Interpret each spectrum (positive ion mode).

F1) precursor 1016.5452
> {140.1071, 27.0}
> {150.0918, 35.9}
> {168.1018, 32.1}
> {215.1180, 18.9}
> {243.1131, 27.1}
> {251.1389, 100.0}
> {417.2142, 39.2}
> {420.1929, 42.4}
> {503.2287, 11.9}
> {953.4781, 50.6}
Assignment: Low-mass fragments fit 150.0918 C9H12NO+. tR 4.7 min.

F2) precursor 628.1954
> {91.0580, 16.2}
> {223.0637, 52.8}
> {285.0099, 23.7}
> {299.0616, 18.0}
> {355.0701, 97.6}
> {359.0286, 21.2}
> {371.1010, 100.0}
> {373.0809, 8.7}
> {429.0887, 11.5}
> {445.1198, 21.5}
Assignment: Likely siloxane background ion. tR 6.9 min.

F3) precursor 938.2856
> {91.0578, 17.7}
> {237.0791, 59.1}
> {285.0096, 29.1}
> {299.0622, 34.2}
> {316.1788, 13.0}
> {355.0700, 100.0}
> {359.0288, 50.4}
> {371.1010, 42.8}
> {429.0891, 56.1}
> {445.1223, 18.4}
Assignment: Likely siloxane background ion. tR 7.0 min.

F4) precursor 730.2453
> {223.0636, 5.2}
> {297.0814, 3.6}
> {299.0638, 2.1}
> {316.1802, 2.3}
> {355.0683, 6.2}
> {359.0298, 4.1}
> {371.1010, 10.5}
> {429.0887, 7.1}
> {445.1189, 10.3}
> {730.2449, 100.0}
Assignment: Likely siloxane background ion. tR 7.1 min.

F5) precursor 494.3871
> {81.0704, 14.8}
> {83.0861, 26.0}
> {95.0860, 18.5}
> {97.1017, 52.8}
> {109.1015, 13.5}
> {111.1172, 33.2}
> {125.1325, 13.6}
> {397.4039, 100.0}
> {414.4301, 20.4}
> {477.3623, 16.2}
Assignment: Losses from the precursor: NH3 to 477.3623, SO3 to 414.4301. Low-mass fragments fit 125.1325 C9H17+, 111.1172 C8H15+, 109.1015 C8H13+, 97.1017 C7H13+, 95.0860 C7H11+, 83.0861 C6H11+, 81.0704 C6H9+. Formula candidates: C26H56NO5S+ (89% of fragment height). tR 7.3 min.

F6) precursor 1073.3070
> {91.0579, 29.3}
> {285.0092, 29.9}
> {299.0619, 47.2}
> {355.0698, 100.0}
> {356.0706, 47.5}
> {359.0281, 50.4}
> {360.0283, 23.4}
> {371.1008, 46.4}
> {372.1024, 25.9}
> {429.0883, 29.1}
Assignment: Likely siloxane background ion. tR 7.5 min.

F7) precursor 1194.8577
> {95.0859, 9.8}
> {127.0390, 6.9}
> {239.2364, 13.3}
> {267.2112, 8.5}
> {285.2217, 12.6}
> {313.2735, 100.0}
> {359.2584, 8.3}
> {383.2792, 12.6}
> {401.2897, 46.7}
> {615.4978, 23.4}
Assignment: Low-mass fragments fit 95.0859 C7H11+. tR 7.8 min.

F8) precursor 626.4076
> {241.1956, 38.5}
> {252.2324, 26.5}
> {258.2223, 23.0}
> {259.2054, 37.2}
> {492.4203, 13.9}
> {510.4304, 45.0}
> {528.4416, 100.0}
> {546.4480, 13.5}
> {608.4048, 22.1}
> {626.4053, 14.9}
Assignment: Not annotated. tR 8.0 min.

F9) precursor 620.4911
> {95.0860, 5.0} C7H11+
> {97.1018, 4.5} C7H13+
> {124.0064, 17.1} C2H6NO3S+
> {334.2411, 92.3} C17H36NO3S+
> {352.2515, 90.3} C17H38NO4S+
> {409.4055, 5.2} C27H53O2+
> {506.3865, 6.0} C27H56NO5S+
> {584.4682, 14.4} C34H66NO4S+
> {602.4830, 43.5} C34H68NO5S+
> {620.4925, 100.0} C34H70NO6S+ (precursor)
Assignment: [M+H]+ of C34H69NO6S; a weak lead is Sulfobacin A, CC(C)CCCCCCCCCCCC(O)CC(=O)NC(CS(=O)(=O)O)C(O)CCCCCCCCCCCC(C)C or something close to it. Class: Fatty Acyls. tR 8.0 min.
Chance of each structure for C34H69NO6S [M+H]+: Sulfobacin A, CC(C)CCCCCCCCCCCC(O)CC(=O)NC(CS(=O)(=O)O)C(O)CCCCCCCCCCCC(C)C 0.52; CCCCCCCCCCCCCCCC(O)C(=O)NC(CS(=O)(=O)O)C(O)CCCCCCCCCCCCCC 0.09; other 0.39

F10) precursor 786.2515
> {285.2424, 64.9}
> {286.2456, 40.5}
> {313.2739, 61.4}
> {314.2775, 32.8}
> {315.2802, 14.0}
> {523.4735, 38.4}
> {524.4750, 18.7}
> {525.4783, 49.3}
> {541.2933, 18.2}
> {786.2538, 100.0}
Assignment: No confident match or formula. tR 8.0 min.

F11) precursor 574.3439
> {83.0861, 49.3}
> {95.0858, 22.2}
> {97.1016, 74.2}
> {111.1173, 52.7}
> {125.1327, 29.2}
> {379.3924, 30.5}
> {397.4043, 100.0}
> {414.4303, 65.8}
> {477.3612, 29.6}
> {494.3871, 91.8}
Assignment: Losses from the precursor: SO3 to 494.3871. Low-mass fragments fit 125.1327 C9H17+, 111.1173 C8H15+, 97.1016 C7H13+, 95.0858 C7H11+, 83.0861 C6H11+. Formula candidates: C29H54NO6P2+ (85% of fragment height). tR 8.5 min.

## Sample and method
Acquired on: Q Exactive
This injection: run type: standard; method: metabolomics LC-MS/MS, positive mode, Q Exactive; material: purified rivulariapeptolide 1155
Study: Native Metabolomics Protease Inhibitor Screening of Cyanobacteria Extracts
Tags: Functional Metabolomics, Native Metabolomics, LC-MS/MS, Protease Inhibitor
